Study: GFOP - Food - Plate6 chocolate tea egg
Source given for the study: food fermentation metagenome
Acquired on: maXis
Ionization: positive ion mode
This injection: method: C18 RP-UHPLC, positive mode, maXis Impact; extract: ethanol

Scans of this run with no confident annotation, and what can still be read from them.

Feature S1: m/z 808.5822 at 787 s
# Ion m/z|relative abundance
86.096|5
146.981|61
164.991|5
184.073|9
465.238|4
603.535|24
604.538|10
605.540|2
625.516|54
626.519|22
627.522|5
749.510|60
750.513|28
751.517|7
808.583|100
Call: Ion C44H84NNaO8P+, likely [M+Na]+ of C44H84NO8P; structure open.
Fragment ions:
  86.096 = C5H12N+
  146.981 = C2H5NaO4P+
  164.991 = C2H7NaO5P+
  465.238 = C23H39NaO6P+
  749.510 = C41H75NaO8P+ loss of C3H9N
  808.583 = C44H84NNaO8P+ precursor

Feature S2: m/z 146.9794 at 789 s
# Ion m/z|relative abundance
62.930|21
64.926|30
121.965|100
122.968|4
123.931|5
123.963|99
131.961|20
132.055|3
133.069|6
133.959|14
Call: Reads as inorganic or metal-containing ion.

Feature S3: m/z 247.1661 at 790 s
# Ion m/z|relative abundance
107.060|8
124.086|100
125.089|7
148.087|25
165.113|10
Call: Ion formula probably C12H19N6+.
Fragment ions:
  107.060 = C6H7N2+
  124.086 = C6H10N3+
  148.087 = C8H10N3+ loss of C4H9N3
  165.113 = C8H13N4+ loss of C4H6N2

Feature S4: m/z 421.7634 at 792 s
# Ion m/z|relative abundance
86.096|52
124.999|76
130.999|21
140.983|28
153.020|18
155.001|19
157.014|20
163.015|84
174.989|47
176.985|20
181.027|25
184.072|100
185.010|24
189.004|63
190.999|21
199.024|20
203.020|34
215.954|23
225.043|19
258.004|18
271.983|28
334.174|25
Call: Fragments with one fitting formula: 86.096 C5H12N+.

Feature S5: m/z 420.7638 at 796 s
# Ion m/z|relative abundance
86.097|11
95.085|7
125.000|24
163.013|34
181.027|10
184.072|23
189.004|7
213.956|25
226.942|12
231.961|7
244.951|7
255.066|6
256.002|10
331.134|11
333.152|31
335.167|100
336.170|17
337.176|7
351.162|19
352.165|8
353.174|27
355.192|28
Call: Fragments with one fitting formula: 95.085 C7H11+, 86.097 C5H12N+.

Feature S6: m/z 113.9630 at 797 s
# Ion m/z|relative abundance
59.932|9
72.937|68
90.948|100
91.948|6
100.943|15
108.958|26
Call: Reads as inorganic or metal-containing ion.
